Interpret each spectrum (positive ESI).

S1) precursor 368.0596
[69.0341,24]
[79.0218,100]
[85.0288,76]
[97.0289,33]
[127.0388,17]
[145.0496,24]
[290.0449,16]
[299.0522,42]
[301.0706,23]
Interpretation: By mass alone: 145.0496 C6H9O4+, 127.0388 C6H7O3+, 97.0289 C5H5O2+, 85.0288 C4H5O2+. No formula scored well. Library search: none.

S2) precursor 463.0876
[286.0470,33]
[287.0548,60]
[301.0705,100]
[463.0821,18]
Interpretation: Losses from the precursor: C6H8O6 to 287.0548. Ranked ion formulas (unconfirmed): C21H19O12+ (91% of fragment height). Assuming C21H19O12+: fragment formulas: 301.0705 C16H13O6+, 287.0548 C15H11O6+. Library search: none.

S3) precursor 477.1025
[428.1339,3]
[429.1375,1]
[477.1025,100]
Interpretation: Composition C22H21O12+; not identified further. A better scan would help confirm this.

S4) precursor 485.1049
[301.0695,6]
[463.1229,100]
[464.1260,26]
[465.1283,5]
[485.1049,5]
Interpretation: Composition C22H22NaO11+; not identified further. This ion alone may not settle the call. Much of the strong signal is not assigned to this ion.

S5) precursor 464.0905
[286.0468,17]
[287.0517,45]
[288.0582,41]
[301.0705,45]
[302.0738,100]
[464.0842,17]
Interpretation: Losses from the precursor: C6H8O6 to 288.0582. Ranked ion formulas (unconfirmed): C23H18N3O6S+ (97% of fragment height). Top candidate: [M+H]+ of C23H17N3O6S. Assuming C23H18N3O6S+: peaks explained: 302.0738 C18H12N3S+, 301.0705 C16H13O6+, 288.0582 C17H10N3S+, 287.0517 C19H11OS+. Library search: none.

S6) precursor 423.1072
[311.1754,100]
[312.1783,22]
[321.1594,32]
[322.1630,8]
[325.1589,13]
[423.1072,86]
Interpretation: Composition C23H19O8+; not identified further. A better scan would help confirm this. Much of the strong signal is not assigned to this ion.

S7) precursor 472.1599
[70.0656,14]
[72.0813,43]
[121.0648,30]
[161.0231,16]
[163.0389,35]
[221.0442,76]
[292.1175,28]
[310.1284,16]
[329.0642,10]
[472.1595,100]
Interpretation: By mass alone: 121.0648 C8H9O+, 70.0656 C4H8N+. Possible markers: 70.0656 (proline immonium). No formula scored well. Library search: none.

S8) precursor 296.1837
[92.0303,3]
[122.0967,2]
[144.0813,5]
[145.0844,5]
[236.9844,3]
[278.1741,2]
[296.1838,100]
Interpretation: Composition C19H23N2O+; not identified further. The selected precursor is its M+1 isotope peak.
